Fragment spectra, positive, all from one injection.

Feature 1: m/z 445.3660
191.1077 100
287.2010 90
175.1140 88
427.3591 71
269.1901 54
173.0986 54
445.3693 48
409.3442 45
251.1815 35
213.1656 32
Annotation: Tentative composition C29H49O3+. A better scan would help confirm this. Observed at 6.6 min.

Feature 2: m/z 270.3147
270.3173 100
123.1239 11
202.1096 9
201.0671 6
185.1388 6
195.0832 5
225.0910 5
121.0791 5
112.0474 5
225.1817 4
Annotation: Ion formula C18H40N+; adduct and structure open. Observed at 6.6 min.

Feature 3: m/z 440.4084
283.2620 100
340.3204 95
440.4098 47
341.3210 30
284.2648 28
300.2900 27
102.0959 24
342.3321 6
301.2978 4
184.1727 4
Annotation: Ion formula C27H54NO3+; adduct and structure open. A better scan would help confirm this. Observed at 6.7 min.

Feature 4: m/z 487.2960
319.1089 100 C17H20O4P+
375.1703 93
263.0465 59 C13H12O4P+
320.1096 25
376.1736 20
264.0524 8
431.2337 5
393.1832 4
337.1175 3
321.1156 2
Annotation: C29H44O4P+; most likely C29H43O4P as [M+H]+. No structure assigned. Likely class: Organic phosphoric acids and derivatives. A better scan would help confirm this. Observed at 6.8 min.
Candidates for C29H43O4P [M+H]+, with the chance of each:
43% CC(C)(C)c1cc2c(c(C(C)(C)C)c1)OP(=O)(O)Oc1c(cc(C(C)(C)C)cc1C(C)(C)C)C2
3% CC(C)(C)c1ccc2c(C(C)(C)C)c1Cc1c(C(C)(C)C)ccc(c1C(C)(C)C)OP(=O)(O)O2
3% COP1(=O)Oc2c(cc(C(C)(C)C)cc2C(C)(C)C)-c2cc(C(C)(C)C)cc(C(C)(C)C)c2O1
3% CC(C)(C)c1cc2c(c(C(C)(C)C)c1)Cc1c(cc(C(C)(C)C)cc1C(C)(C)C)OP(=O)(O)O2
48% not listed

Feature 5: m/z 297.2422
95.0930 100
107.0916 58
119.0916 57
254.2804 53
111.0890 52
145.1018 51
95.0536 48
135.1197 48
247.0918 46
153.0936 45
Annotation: Ion formula C18H33O3+; adduct and structure open. A better scan would help confirm this. Observed at 6.8 min.

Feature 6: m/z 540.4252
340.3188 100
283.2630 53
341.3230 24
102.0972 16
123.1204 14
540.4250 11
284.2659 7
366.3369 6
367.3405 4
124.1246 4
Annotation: Tentative composition C31H58NO6+. A better scan would help confirm this. Observed at 6.9 min.

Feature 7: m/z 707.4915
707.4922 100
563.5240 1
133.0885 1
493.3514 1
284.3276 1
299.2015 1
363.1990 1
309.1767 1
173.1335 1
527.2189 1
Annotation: Tentative composition C35H72NaO12+. Another ion of the same compound would help confirm this. Observed at 6.9 min.

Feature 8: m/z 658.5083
133.0889 100
177.1134 67 C8H17O4+
459.2874 16
658.5062 14 C33H72NO11+ precursor
221.1437 14 C13H19NO2+•
284.3273 11
285.3383 10
655.4501 9
460.2871 8
415.2520 8
Annotation: Tentative composition C33H72NO11+. Likely class: Organooxygen compounds. Observed at 7.0 min.

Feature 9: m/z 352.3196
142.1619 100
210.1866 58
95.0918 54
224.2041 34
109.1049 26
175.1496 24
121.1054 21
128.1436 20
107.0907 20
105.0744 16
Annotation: Ion formula C22H42NO2+; adduct and structure open. A better scan would help confirm this. Some main peaks are unassigned, so the spectrum may be mixed. Observed at 7.0 min.

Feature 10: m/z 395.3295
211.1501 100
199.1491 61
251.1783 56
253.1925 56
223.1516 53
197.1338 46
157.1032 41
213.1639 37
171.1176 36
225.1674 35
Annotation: Low-mass fragments fit 171.1176 C13H15+. Observed at 7.2 min.

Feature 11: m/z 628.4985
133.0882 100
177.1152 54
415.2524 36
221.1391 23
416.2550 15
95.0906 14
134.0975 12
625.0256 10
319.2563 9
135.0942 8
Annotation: Tentative composition C32H70NO10+. A better scan would help confirm this. Observed at 7.3 min.

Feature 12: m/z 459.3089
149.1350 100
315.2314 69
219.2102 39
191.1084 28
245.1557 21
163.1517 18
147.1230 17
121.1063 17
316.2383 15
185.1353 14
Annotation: Ion formula C28H43O5+; adduct and structure open. A better scan would help confirm this. Observed at 7.3 min.

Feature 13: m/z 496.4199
133.0901 100
283.1733 54
177.1129 31
239.1492 16 C10H23O6+
284.1771 15
134.0922 12
494.5565 10
336.3575 10
221.1434 9
379.2819 8
Annotation: Tentative composition C26H58NO7+. Likely class: Organooxygen compounds. Observed at 7.3 min.

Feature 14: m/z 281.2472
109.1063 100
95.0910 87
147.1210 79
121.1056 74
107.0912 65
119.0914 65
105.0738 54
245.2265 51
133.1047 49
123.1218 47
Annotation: Ion formula C18H33O2+; adduct and structure open. A better scan would help confirm this. Some main peaks are unassigned, so the spectrum may be mixed. Observed at 7.4 min.

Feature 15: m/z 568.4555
368.3517 100 C23H46NO2+
311.2944 34 C20H39O2+
369.3578 19
123.1202 15
102.0978 12
568.4537 10 C33H62NO6+ precursor
312.2986 10
394.3645 5
565.6492 4
328.3200 4
Annotation: C33H62NO6+; most likely C33H61NO6 as [M+H]+. No structure assigned. A better scan would help confirm this. Observed at 7.4 min.
Candidates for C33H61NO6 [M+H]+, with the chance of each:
18% CCCCCCCCCCCCCCCCCC(=O)OCCN1C(C)(C)CC(OC(=O)CCC(=O)O)CC1(C)C (in silico)
82% not listed

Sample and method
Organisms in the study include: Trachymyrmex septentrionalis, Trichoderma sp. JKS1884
MS platform: maXis
Study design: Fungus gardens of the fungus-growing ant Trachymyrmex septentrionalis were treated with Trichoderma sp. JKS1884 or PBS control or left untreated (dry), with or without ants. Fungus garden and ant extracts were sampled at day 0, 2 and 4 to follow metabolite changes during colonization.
Treatment: Trichoderma sp. JKS1884
Time: day 2
Material: fungus garden
Extract: dichloromethane:methanol 2:1
Study: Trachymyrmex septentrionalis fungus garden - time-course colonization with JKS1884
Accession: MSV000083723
